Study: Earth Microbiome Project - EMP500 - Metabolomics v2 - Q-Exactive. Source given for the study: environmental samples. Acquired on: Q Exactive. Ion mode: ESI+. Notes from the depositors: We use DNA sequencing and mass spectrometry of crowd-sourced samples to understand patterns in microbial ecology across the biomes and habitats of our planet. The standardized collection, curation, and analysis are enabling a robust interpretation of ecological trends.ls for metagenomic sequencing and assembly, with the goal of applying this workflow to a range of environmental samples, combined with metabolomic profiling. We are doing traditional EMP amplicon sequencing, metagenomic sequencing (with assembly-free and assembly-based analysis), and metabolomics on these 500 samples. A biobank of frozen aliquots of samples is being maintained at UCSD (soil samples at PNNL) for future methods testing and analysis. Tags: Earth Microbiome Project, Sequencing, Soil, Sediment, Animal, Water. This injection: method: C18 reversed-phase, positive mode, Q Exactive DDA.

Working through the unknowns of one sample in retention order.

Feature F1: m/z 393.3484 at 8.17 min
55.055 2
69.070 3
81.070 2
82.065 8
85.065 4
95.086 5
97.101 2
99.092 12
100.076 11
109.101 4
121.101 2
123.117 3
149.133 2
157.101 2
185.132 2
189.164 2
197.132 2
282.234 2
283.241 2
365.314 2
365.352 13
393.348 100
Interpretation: Low-mass fragments fit 157.101 C12H13+, 149.133 C11H17+, 123.117 C9H15+, 121.101 C9H13+, 109.101 C8H13+, 100.076 C5H10NO+, 99.092 C5H11N2+, 97.101 C7H13+, 95.086 C7H11+, 85.065 C5H9O+, 82.065 C5H8N+, 81.070 C6H9+, 69.070 C5H9+, 55.055 C4H7+. Tentative formulas, best first: C24H45N2O2+ (89% of fragment height). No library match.

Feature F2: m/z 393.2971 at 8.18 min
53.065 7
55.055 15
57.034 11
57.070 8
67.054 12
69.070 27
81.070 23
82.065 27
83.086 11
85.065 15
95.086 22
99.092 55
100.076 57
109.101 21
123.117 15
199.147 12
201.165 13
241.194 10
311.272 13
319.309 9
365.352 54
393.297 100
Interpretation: Tentative composition C22H42NaO4+. This ion alone may not settle the call.

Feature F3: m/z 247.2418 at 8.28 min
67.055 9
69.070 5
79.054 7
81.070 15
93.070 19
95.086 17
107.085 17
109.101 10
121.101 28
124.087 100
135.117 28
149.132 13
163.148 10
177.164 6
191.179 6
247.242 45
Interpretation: Composition C18H31+; not identified further.
Annotated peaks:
  67.055: C5H7+
  69.070: C5H9+
  79.054: C6H7+
  81.070: C6H9+
  93.070: C7H9+
  95.086: C7H11+
  107.085: C8H11+
  109.101: C8H13+
  121.101: C9H13+
  135.117: C10H15+
  149.132: C11H17+ loss of C7H14
  163.148: C12H19+ loss of C6H12
  177.164: C13H21+ loss of C5H10
  191.179: C14H23+ loss of C4H8
  247.242: C18H31+ (precursor)
Ranked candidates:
  octadeca-7,9,12-trien-6-ol, CCCCCC=CCC=CC=CC(O)CCCCC as [M+H-H2O]+, p=0.16
  octadeca-9,12,15-trien-8-ol, CCC=CCC=CCC=CC(O)CCCCCCC as [M+H-H2O]+, p=0.08
  octadeca-3,6,9,12-tetraene, CCC=CCC=CCC=CCC=CCCCCC as [M+H]+, p=0.06
  none of these, p=0.70

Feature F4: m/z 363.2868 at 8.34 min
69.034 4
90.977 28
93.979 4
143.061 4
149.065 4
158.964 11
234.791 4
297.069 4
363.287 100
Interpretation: Composition C21H40NaO3+; not identified further. This ion alone may not settle the call.

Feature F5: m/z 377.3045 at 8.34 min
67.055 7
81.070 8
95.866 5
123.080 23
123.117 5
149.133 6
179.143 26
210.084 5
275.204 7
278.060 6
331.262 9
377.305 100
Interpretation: Tentative composition C24H41O3+.
Annotated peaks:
  67.055: C5H7+
  81.070: C6H9+
  123.080: C8H11O+
  123.117: C9H15+
  179.143: C12H19O+
  331.262: C22H35O2+ loss of C2H6O
  377.305: C24H41O3+ (precursor)

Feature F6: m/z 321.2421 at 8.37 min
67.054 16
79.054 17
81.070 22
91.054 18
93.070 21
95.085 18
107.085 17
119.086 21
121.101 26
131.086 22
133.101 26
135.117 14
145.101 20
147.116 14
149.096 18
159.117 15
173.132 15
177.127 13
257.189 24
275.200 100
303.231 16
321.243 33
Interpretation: A weak lead: FA 18:4;O ethyl ester, C20H32O3, [M+H]+.
Annotated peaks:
  67.054: C5H7+
  79.054: C6H7+
  81.070: C6H9+
  91.054: C7H7+
  93.070: C7H9+
  95.085: C7H11+
  107.085: C8H11+
  119.086: C9H11+
  121.101: C9H13+
  131.086: C10H11+
  133.101: C10H13+
  135.117: C10H15+
  145.101: C11H13+
  147.116: C11H15+
  149.096: C10H13O+
  159.117: C12H15+
  173.132: C13H17+
  177.127: C12H17O+
  257.189: C18H25O+ loss of C2H8O2
  275.200: C18H27O2+ loss of C2H6O
  303.231: C20H31O2+ loss of H2O
  321.243: C20H33O3+ (precursor)

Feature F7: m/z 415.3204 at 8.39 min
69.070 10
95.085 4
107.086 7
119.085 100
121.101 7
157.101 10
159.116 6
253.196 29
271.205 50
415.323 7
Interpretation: Tentatively diosgenin, CC1CCC2(OC1)OC1CC3C4CC=C5CC(O)CCC5(C)C4CCC3(C)C1C2C (C27H42O3, [M+H]+). Class: Prenol lipids.
Annotated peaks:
  69.070: C5H9+
  95.085: C7H11+
  107.086: C8H11+
  119.085: C9H11+
  121.101: C9H13+
  157.101: C12H13+
  159.116: C12H15+
  253.196: C19H25+
  271.205: C19H27O+
  415.323: C27H43O3+ (precursor)
Ranked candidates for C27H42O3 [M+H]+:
  diosgenin, CC1CCC2(OC1)OC1CC3C4CC=C5CC(O)CCC5(C)C4CCC3(C)C1C2C, p=0.62
  CC1CCC2(OC1)OC1CC3C4CC(O)C5CC=CCC5(C)C4CCC3(C)C1C2C, p=0.09
  CC1CCC2(OC1)OC1CC3C4CC=C5CC(O)CCC5(C)C4CCC3C1(C)C2C, p=0.06
  CC1CCC2(OC1)OC1C(O)C3C4CCC5CC=CCC5(C)C4CCC3(C)C1C2C, p=0.04
  none of these, p=0.19

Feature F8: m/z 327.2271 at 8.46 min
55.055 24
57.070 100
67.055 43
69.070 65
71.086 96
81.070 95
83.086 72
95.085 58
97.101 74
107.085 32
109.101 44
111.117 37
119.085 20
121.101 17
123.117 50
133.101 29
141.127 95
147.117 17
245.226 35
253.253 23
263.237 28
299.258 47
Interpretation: Low-mass fragments fit 147.117 C11H15+, 141.127 C9H17O+, 133.101 C10H13+, 123.117 C9H15+, 121.101 C9H13+, 119.085 C9H11+, 111.117 C8H15+, 109.101 C8H13+, 107.085 C8H11+, 97.101 C7H13+, 95.085 C7H11+, 83.086 C6H11+, 81.070 C6H9+, 71.086 C5H11+, 69.070 C5H9+, 67.055 C5H7+, 57.070 C4H9+, 55.055 C4H7+. Tentative formulas, best first: C17H31N2O4+ (84% of fragment height). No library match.

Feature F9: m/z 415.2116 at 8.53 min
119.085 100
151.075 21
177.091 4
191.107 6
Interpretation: Tentative composition C24H31O6+.
Annotated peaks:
  119.085: C9H11+
  151.075: C9H11O2+
  177.091: C11H13O2+
  191.107: C12H15O2+
Ranked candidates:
  Schizandrin, COc1cc2c(c(OC)c1OC)-c1c(cc(OC)c(OC)c1OC)CC(C)(O)C(C)C2 as [M+H-H2O]+, p=0.30
  Dimethyldibenzylidene sorbitol, Cc1ccc(C2OC3COC(c4ccc(C)c(C)c4)OC3C(C(O)CO)O2)cc1C as [M+H]+, p=0.09
  none of these, p=0.61

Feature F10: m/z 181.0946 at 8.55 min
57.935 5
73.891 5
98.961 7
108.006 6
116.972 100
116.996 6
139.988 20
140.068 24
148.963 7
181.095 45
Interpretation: Tentative composition C7H14N2NaO2+. Much of the strong signal is not assigned to this ion.

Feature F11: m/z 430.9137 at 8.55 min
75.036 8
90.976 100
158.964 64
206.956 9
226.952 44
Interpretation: Likely salt cluster ion: C6H6O12Na7+.

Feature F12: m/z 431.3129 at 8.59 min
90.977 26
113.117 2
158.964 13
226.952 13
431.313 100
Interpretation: Tentative composition C25H44NaO4+. This ion alone may not settle the call.

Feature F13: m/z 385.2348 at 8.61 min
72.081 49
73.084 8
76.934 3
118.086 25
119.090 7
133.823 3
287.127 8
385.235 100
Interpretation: Tentative composition C22H34NaO4+.

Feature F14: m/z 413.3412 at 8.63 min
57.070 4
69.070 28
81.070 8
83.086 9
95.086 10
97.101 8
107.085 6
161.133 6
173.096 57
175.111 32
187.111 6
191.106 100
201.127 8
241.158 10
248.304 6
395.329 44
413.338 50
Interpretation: C28H45O2+; most likely C28H44O2 as [M+H]+. No structure assigned. Class: Steroids and steroid derivatives.
Annotated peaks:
  57.070: C4H9+
  69.070: C5H9+
  81.070: C6H9+
  83.086: C6H11+
  95.086: C7H11+
  97.101: C7H13+
  107.085: C8H11+
  161.133: C12H17+
  173.096: C12H13O+
  175.111: C12H15O+
  187.111: C13H15O+
  191.106: C12H15O2+
  201.127: C14H17O+
  241.158: C17H21O+
  413.338: C28H45O2+ (precursor)
Ranked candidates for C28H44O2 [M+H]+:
  CC(C)C(C)CCC(C)C1CCC2C3=C(CCC21C)C1(C)CCC(O)CC1=CC3=O (in silico), p=0.15
  none of these, p=0.85

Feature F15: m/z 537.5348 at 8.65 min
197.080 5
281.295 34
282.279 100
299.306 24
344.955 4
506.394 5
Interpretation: [M+H]+ of C34H68N2O2; probably N-[2-(hexadecanoylamino)ethyl]hexadecanamide, CCCCCCCCCCCCCCCC(=O)NCCNC(=O)CCCCCCCCCCCCCCC or a near isomer. Class: Fatty Acyls.
Annotated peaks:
  281.295: C18H37N2+
  282.279: C18H36NO+
  299.306: C18H39N2O+
Ranked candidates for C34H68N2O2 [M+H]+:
  N-[2-(hexadecanoylamino)ethyl]hexadecanamide, CCCCCCCCCCCCCCCC(=O)NCCNC(=O)CCCCCCCCCCCCCCC, p=0.71
  2-hexyl-N-[2-(2-hexyldecanoylamino)ethyl]decanamide, CCCCCCCCC(CCCCCC)C(=O)NCCNC(=O)C(CCCCCC)CCCCCCCC, p=0.04
  none of these, p=0.25

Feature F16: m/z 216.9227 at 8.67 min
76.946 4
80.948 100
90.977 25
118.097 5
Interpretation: Likely inorganic or metal-containing ion.

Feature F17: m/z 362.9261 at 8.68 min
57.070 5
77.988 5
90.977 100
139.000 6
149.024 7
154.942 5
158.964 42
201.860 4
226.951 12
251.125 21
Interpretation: Likely salt cluster ion: C5H5O10Na6+.

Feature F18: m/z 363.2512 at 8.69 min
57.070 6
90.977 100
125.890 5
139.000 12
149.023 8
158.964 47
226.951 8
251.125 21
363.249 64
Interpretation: Composition C20H36NaO4+; not identified further. Much of the strong signal is not assigned to this ion.

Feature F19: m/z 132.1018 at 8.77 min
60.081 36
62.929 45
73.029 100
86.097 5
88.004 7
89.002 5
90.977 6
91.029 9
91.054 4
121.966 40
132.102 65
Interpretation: C6H14NO2+; most likely C6H14NO2 as [M]+. No structure assigned. Class: Organonitrogen compounds.
Annotated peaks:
  60.081: C3H10N+ loss of C3H4O2
  73.029: C3H5O2+ loss of C3H9N
  86.097: C5H12N+ loss of CH2O2
  132.102: C6H14NO2+ (precursor)
Ranked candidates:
  2-formyloxyethyl(trimethyl)azanium, C[N+](C)(C)CCOC=O as [M]+, p=0.26
  Beta-alanine betaine, C[N+](C)(C)CCC(=O)[O-] as [M+H]+, p=0.11
  none of these, p=0.63

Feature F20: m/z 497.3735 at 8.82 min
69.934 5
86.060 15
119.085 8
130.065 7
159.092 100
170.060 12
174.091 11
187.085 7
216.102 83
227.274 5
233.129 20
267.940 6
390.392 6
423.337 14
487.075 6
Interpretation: Tentatively CCCCCCCCC=CCCCCCCCC(=O)NC(Cc1c[nH]c2ccccc12)C(=O)OCC or a related isomer (C31H48N2O3, [M+H]+). Class: Carboxylic acids and derivatives.
Annotated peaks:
  86.060: C4H8NO+
  119.085: C9H11+
  130.065: C9H8N+
  159.092: C10H11N2+
  170.060: C11H8NO+
  174.091: C11H12NO+
  216.102: C13H14NO2+
  233.129: C13H17N2O2+
  423.337: C28H43N2O+ loss of C3H6O2
Ranked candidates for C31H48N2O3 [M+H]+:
  CCCCCCCCC=CCCCCCCCC(=O)NC(Cc1c[nH]c2ccccc12)C(=O)OCC, p=0.42
  none of these, p=0.58

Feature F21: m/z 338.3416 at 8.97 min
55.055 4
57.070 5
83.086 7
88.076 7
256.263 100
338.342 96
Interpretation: C22H44NO+; most likely C22H43NO as [M+H]+. No structure assigned.
Annotated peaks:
  55.055: C4H7+
  57.070: C4H9+
  83.086: C6H11+
  88.076: C4H10NO+
  256.263: C16H34NO+ loss of C6H10
  338.342: C22H44NO+ (precursor)
Ranked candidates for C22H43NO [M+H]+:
  N-cyclohexylhexadecanamide, CCCCCCCCCCCCCCCC(=O)NC1CCCCC1, p=0.11
  none of these, p=0.89

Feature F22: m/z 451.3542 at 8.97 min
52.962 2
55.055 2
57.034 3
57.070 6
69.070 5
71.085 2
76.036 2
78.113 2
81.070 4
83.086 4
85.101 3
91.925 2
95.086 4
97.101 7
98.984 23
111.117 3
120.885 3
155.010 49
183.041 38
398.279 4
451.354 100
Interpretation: C29H48NaO2+; most likely C29H48O2 as [M+Na]+. No structure assigned. Class: Steroids and steroid derivatives. This ion alone may not settle the call.
Annotated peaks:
  55.055: C4H7+
  57.034: C3H5O+
  57.070: C4H9+
  69.070: C5H9+
  71.085: C5H11+
  81.070: C6H9+
  83.086: C6H11+
  85.101: C6H13+
  95.086: C7H11+
  97.101: C7H13+
  111.117: C8H15+
  183.041: C10H8NaO2+
  451.354: C29H48NaO2+ (precursor)
